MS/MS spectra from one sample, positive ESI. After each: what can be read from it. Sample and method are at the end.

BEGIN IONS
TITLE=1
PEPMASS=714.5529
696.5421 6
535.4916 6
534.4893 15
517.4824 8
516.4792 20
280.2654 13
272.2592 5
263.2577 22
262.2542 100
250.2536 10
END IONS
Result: A weak lead: HexCer 34:2;O3, C40H75NO9, [M+H]+. (p = 0.53). Observed at 9.8 min.
Peak formulas, by exact mass: 696.5421: C40H74NO8+ (loss of H2O) | 534.4893: C34H64NO3+ | 516.4792: C34H62NO2+ | 280.2654: C18H34NO+ | 272.2592: C16H34NO2+ | 262.2542: C18H32N+ | 250.2536: C17H32N+

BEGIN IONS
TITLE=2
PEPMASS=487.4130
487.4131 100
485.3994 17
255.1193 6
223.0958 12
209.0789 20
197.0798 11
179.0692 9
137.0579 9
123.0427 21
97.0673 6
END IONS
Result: Unassigned. Observed at 9.9 min.

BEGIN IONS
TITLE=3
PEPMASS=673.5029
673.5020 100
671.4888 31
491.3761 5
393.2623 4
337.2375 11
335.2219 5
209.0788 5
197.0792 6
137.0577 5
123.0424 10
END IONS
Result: Best ion formula, uncertain: C39H70NaO7+. (p = 0.69). Observed at 9.9 min.
Peak formulas, by exact mass: 673.5020: C39H70NaO7+ (precursor) | 393.2623: C21H38NaO5+

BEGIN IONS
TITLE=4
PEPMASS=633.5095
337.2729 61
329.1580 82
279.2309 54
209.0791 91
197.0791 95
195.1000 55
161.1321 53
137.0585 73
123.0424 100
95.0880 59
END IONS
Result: Composition C39H69O6+; not identified further. This scan alone may not settle the call. Observed at 9.9 min.

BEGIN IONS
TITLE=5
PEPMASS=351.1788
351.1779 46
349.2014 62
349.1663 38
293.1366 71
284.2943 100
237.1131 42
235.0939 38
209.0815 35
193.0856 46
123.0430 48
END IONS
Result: Best ion formula, uncertain: C17H28NaO6+. The call may need more than this one scan. (p = 0.72). Observed at 9.9 min.
Peak formulas, by exact mass: 351.1779: C17H28NaO6+ (precursor) | 293.1366: C14H22NaO5+ (loss of C3H6O) | 193.0856: C9H14NaO3+

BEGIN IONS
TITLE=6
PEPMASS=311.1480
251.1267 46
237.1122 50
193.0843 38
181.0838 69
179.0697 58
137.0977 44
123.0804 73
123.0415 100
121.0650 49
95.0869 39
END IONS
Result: Best ion formula, uncertain: C14H24NaO6+. This scan alone may not settle the call. (p = 0.75). Observed at 10.0 min.
Peak formulas, by exact mass: 251.1267: C12H20NaO4+ (loss of C2H4O2) | 193.0843: C9H14NaO3+ | 181.0838: C8H14NaO3+ | 179.0697: C8H12NaO3+ | 137.0977: C9H13O+ | 121.0650: C8H9O+ | 95.0869: C7H11+

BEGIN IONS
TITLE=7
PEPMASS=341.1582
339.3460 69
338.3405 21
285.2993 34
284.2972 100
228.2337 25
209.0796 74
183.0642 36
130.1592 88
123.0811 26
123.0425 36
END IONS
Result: Best ion formula, uncertain: C15H26NaO7+. Another ion of the same compound would help confirm this. Observed at 10.0 min.

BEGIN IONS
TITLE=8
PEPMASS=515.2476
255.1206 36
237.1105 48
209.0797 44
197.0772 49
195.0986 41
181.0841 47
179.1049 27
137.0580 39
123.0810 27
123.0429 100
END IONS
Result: Best ion formula, uncertain: C21H35N6O9+. The call may need more than this one scan. (p = 0.74). Observed at 10.0 min.
Peak formulas, by exact mass: 195.0986: C6H15N2O5+

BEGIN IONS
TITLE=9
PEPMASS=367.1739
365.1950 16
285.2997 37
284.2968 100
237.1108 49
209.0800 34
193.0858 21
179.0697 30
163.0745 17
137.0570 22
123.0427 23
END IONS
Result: Best ion formula, uncertain: C17H28NaO7+. The call may need more than this one scan. (p = 0.68). Observed at 10.0 min.
Peak formulas, by exact mass: 179.0697: C8H12NaO3+ | 163.0745: C8H12NaO2+

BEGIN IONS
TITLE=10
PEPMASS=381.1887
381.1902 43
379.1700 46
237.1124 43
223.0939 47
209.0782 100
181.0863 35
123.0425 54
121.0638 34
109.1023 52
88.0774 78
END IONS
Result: Fragments with one fitting formula: 109.1023 C8H13+, 88.0774 C4H10NO+. Observed at 10.1 min.

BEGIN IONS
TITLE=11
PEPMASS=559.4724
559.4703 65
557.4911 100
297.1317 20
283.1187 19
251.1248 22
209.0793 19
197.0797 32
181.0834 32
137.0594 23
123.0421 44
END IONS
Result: Unknown. Observed at 10.3 min.

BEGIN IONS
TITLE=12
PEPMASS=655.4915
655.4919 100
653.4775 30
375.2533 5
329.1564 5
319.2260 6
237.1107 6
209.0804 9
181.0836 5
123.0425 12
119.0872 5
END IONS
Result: Best ion formula, uncertain: C39H68NaO6+. This scan alone may not settle the call. (p = 0.68). Observed at 10.3 min.
Peak formulas, by exact mass: 655.4919: C39H68NaO6+ (precursor) | 319.2260: C18H32NaO3+ | 181.0836: C8H14NaO3+ | 119.0872: C9H11+

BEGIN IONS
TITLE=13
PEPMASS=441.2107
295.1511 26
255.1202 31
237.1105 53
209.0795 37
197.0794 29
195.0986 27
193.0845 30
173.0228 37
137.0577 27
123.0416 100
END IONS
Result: Best ion formula, uncertain: C20H34NaO9+. This scan alone may not settle the call. (p = 0.71). Observed at 10.4 min.
Peak formulas, by exact mass: 255.1202: C11H20NaO5+ | 193.0845: C9H14NaO3+

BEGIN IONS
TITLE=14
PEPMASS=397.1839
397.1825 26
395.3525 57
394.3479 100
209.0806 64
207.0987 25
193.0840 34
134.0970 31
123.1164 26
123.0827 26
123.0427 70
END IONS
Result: C18H30NaO8+; most likely C18H30O8 as [M+Na]+. No structure assigned. This scan alone may not settle the call. (p = 0.81). Observed at 10.4 min.
Peak formulas, by exact mass: 397.1825: C18H30NaO8+ (precursor) | 193.0840: C9H14NaO3+

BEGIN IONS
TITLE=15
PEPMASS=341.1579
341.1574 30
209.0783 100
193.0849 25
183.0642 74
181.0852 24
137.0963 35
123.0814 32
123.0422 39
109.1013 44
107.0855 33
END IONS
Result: Best ion formula, uncertain: C15H26NaO7+. The call may need more than this one scan. (p = 0.69). Observed at 10.4 min.
Peak formulas, by exact mass: 341.1574: C15H26NaO7+ (precursor) | 193.0849: C9H14NaO3+ | 183.0642: C7H12NaO4+ | 181.0852: C8H14NaO3+ | 137.0963: C9H13O+ | 109.1013: C8H13+ | 107.0855: C8H11+

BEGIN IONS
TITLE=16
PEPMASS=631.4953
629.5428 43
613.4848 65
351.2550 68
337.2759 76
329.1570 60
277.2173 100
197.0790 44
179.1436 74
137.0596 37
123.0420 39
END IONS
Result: Composition C39H67O6+; not identified further. This scan alone may not settle the call. Observed at 10.4 min.

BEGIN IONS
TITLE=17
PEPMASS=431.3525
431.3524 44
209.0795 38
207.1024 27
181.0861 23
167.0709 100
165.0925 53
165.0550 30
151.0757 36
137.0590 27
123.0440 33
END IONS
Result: Best ion formula, uncertain: C28H47O3+. (p = 0.80). Observed at 10.6 min.
Peak formulas, by exact mass: 431.3524: C28H47O3+ (precursor) | 207.1024: C12H15O3+ | 181.0861: C10H13O3+ | 167.0709: C9H11O3+ | 165.0925: C10H13O2+ | 165.0550: C9H9O3+ | 151.0757: C9H11O2+

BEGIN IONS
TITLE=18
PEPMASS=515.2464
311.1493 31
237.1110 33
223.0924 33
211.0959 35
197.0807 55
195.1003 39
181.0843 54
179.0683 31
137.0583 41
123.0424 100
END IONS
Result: Best ion formula, uncertain: C23H40NaO11+. This scan alone may not settle the call. (p = 0.56). Observed at 10.6 min.
Peak formulas, by exact mass: 211.0959: C9H16NaO4+ | 195.1003: C9H16NaO3+ | 181.0843: C8H14NaO3+ | 179.0683: C8H12NaO3+

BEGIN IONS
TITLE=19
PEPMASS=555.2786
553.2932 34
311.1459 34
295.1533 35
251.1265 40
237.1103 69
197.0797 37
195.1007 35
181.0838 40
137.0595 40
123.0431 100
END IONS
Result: Unknown. Observed at 10.6 min.

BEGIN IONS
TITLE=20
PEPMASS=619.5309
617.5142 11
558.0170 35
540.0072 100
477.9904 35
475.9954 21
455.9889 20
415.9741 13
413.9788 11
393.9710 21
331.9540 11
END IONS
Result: Best ion formula, uncertain: C39H71O5+. Some main peaks are unassigned, so the spectrum may be mixed. Observed at 10.6 min.

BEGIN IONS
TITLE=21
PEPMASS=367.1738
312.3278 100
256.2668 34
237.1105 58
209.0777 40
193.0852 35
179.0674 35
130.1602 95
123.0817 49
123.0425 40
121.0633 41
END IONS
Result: Best ion formula, uncertain: C17H28NaO7+. (p = 0.50). Observed at 10.6 min.
Peak formulas, by exact mass: 193.0852: C9H14NaO3+ | 121.0633: C6H10NaO+

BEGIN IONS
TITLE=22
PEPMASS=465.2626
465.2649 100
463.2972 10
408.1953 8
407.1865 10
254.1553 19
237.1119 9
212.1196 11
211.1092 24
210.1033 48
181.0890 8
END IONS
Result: Unassigned. Observed at 10.7 min.

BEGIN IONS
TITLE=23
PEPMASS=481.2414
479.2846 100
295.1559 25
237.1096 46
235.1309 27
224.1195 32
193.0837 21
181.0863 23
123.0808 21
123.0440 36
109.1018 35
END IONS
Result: Fragments with one fitting formula: 109.1018 C8H13+. Observed at 10.8 min.

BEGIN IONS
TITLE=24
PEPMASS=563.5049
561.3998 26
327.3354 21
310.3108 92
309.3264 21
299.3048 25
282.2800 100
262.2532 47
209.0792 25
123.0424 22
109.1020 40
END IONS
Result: Fragments with one fitting formula: 109.1020 C8H13+. Observed at 10.9 min.

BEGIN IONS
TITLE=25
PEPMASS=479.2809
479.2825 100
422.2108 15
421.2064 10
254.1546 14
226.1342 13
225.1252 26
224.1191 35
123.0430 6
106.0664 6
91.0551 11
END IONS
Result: Fragments with one fitting formula: 106.0664 C7H8N+, 91.0551 C7H7+. Often a marker: 91.0551 (benzyl or tropylium); isomers are possible. Observed at 10.9 min.

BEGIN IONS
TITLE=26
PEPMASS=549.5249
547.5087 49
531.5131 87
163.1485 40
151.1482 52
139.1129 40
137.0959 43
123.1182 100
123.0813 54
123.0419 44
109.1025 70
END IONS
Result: Fragments with one fitting formula: 123.1182 C9H15+, 109.1025 C8H13+. Observed at 10.9 min.

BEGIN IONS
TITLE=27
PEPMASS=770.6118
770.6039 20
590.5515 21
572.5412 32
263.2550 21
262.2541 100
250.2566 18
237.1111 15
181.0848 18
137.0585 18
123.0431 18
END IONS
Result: Likely the lipid HexCer 38:2;O3 (C44H83NO9, [M+H]+). (p = 0.76). Observed at 10.9 min.
Peak formulas, by exact mass: 590.5515: C38H72NO3+ | 262.2541: C18H32N+ | 250.2566: C17H32N+

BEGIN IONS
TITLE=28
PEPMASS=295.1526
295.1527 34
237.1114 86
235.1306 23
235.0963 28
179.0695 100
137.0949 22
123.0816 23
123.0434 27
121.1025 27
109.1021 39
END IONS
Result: Best ion formula, uncertain: C16H23O5+. The call may need more than this one scan. Observed at 11.0 min.

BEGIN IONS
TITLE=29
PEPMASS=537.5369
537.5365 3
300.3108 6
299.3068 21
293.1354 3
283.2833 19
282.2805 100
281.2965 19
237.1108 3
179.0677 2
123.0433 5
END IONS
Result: [M+H]+ of C34H68N2O2; a weak lead is N-[2-(hexadecanoylamino)ethyl]hexadecanamide, CCCCCCCCCCCCCCCC(=O)NCCNC(=O)CCCCCCCCCCCCCCC or something close to it. Class: Fatty Acyls. (p = 0.65). Observed at 11.1 min.
Chance of each structure for C34H68N2O2 [M+H]+: N-[2-(hexadecanoylamino)ethyl]hexadecanamide, CCCCCCCCCCCCCCCC(=O)NCCNC(=O)CCCCCCCCCCCCCCC, p=65% | not listed, p=35%
Peak formulas, by exact mass: 537.5365: C34H69N2O2+ (precursor) | 299.3068: C18H39N2O+ | 282.2805: C18H36NO+ | 281.2965: C18H37N2+

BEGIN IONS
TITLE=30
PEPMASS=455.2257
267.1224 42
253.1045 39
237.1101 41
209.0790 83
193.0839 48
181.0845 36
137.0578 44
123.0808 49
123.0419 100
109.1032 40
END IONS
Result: Best ion formula, uncertain: C21H36NaO9+. This scan alone may not settle the call. (p = 0.61). Observed at 11.1 min.
Peak formulas, by exact mass: 267.1224: C12H20NaO5+ | 253.1045: C11H18NaO5+ | 193.0839: C9H14NaO3+ | 181.0845: C8H14NaO3+

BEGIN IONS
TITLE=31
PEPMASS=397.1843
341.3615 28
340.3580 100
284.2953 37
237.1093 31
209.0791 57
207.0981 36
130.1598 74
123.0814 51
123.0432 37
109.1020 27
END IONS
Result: Best ion formula, uncertain: C18H30NaO8+. The call may need more than this one scan. (p = 0.51). Observed at 11.2 min.
Peak formulas, by exact mass: 109.1020: C8H13+

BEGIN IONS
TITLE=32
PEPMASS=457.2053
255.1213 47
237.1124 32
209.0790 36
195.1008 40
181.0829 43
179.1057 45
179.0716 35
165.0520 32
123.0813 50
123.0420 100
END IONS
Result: Best ion formula, uncertain: C20H34NaO10+. The call may need more than this one scan. (p = 0.61). Observed at 11.2 min.
Peak formulas, by exact mass: 255.1213: C11H20NaO5+ | 195.1008: C9H16NaO3+ | 179.1057: C9H16NaO2+ | 179.0716: C10H11O3+

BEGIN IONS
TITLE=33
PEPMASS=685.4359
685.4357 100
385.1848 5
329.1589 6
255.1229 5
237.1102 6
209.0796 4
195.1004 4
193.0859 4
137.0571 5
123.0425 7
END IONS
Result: Composition C42H63NaO4P+; not identified further. Another ion of the same compound would help confirm this. Observed at 11.3 min.

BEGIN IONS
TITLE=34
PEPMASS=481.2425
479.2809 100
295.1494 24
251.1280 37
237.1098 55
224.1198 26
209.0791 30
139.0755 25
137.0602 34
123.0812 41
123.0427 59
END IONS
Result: No confident match or formula. Observed at 11.5 min.

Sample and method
Source given for the study: food metagenome
Acquired on: maXis
Method: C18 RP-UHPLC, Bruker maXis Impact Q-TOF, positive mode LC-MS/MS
Extract: ethanol
Material: food and beverage
Study: Global Foodomics dataset 3500
